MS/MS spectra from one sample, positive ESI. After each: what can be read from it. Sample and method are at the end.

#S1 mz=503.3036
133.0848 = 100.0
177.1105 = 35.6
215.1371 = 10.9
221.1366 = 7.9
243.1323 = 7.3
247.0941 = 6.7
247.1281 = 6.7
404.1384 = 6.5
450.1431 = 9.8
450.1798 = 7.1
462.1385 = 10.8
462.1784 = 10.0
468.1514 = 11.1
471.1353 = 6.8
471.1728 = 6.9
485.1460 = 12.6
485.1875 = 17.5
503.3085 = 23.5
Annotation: [M+H]+ of C22H46O12, probably undecaethylene glycol, OCCOCCOCCOCCOCCOCCOCCOCCOCCOCCOCCO. Class: Organooxygen compounds. Retention time: 204 s.
Peaks:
133.0848: C6H13O3+ (*CCOCCOCCO)
177.1105: C8H17O4+ (*CCOCCOCCOCCO)
221.1366: C10H21O5+ (*CCOCCOCCOCCOCCO)
247.0941: C14H15O4+
Structure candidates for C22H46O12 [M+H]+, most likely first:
undecaethylene glycol, OCCOCCOCCOCCOCCOCCOCCOCCOCCOCCOCCO 85%
other 15%

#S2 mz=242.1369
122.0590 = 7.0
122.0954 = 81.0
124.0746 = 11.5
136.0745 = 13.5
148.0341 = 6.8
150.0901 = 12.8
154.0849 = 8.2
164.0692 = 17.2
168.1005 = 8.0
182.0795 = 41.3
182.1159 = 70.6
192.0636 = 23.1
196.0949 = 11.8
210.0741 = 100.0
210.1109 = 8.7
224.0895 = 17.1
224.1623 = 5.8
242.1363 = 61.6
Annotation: C12H20NO4+; most likely C12H19NO4 as [M+H]+. No structure assigned. Retention time: 189 s.
Peaks:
122.0590: C7H8NO+
122.0954: C8H12N+
124.0746: C7H10NO+
136.0745: C8H10NO+
150.0901: C9H12NO+ (loss of C3H8O3)
154.0849: C8H12NO2+ (loss of C4H8O2)
164.0692: C9H10NO2+ (loss of C3H10O2)
168.1005: C9H14NO2+ (loss of C3H6O2)
182.0795: C9H12NO3+ (loss of C3H8O)
182.1159: C10H16NO2+ (loss of C2H4O2)
196.0949: C10H14NO3+ (loss of C2H6O)
210.1109: C11H16NO3+ (loss of CH4O)
242.1363: precursor

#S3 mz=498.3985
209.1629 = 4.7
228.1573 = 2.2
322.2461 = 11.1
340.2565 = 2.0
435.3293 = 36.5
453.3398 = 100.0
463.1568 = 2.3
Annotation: Precursor loses C2H7N to 453.3398. No confident formula. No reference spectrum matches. Retention time: 201 s.

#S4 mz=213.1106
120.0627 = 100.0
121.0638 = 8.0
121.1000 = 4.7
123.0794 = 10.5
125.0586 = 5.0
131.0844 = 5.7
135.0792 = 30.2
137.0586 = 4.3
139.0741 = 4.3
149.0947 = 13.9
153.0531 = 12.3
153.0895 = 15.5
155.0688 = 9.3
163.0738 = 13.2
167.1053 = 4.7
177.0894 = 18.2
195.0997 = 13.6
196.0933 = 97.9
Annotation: Precursor loses H2O to 195.0997, 2 H2O to 177.0894, C2H4O2 to 153.0895, CH2O2 + H2O to 149.0947. By mass alone: 155.0688 C8H11O3+, 153.0531 C8H9O3+, 149.0947 C10H13O+, 135.0792 C9H11O+, 123.0794 C8H11O+. No confident formula. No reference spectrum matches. Retention time: 200 s.

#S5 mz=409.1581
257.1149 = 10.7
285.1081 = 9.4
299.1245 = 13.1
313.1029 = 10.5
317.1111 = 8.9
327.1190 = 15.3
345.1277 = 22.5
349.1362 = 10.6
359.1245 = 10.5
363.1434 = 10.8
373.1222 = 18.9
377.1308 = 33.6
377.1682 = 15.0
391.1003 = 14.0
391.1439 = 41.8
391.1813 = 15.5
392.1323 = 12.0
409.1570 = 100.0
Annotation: Tentative composition C19H25N2O8+. A better scan would help confirm this. Retention time: 188 s.

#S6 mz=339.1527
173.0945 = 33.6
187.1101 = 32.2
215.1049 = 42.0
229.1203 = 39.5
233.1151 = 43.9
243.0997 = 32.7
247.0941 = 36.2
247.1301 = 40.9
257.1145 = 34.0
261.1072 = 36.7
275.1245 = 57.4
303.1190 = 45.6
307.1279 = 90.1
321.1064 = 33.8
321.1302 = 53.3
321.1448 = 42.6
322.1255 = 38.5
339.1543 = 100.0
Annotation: Tentative composition C16H23N2O6+. Retention time: 216 s.
Peaks:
173.0945: C12H13O+
187.1101: C13H15O+
215.1049: C14H15O2+
229.1203: C15H17O2+
233.1151: C14H17O3+
243.0997: C15H15O3+ (loss of CH8N2O3)
247.0941: C14H15O4+ (loss of C2H8N2O2)
247.1301: C15H19O3+ (loss of CH4N2O3)
322.1255: C16H20NO6+ (loss of NH3)
339.1543: precursor

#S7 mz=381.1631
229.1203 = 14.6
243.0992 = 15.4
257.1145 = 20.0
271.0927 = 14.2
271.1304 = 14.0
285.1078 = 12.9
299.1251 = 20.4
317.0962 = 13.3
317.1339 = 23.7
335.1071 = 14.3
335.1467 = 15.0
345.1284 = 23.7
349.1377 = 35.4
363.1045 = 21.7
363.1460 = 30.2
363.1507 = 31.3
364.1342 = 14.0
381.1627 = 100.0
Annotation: Precursor loses CH4O to 349.1377. No confident formula. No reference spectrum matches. Retention time: 204 s.

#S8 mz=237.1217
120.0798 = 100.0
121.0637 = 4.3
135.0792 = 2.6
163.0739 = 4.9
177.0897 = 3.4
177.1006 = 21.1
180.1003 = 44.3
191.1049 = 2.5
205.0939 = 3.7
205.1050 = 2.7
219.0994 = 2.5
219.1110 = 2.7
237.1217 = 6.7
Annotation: [M+H]+ of C12H16N2O3; probably methyl (2S)-2-[(2-aminoacetyl)amino]-3-phenylpropanoate, COC(=O)C(Cc1ccccc1)NC(=O)CN or a near isomer. Class: Carboxylic acids and derivatives. Retention time: 189 s.
Peaks:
120.0798: C8H10N+
121.0637: C8H9O+
163.0739: C10H11O2+ (loss of C2H6N2O)
177.1006: C10H13N2O+ (loss of C2H4O2)
180.1003: C10H14NO2+ (loss of C2H3NO)
237.1217: precursor
Structure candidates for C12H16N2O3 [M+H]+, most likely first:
methyl (2S)-2-[(2-aminoacetyl)amino]-3-phenylpropanoate, COC(=O)C(Cc1ccccc1)NC(=O)CN 73%
other 27%

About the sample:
Listed for the study as a whole: Synechococcus, environmental samples
MS platform: Orbitrap Fusion
Preparation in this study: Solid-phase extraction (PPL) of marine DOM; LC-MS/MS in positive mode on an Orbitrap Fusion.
Run details: method: positive mode MS2, Orbitrap Fusion; material: algal extract diluted in marine DOM
Study: DOM Interlab-LCMS 2021 - lab20
MassIVE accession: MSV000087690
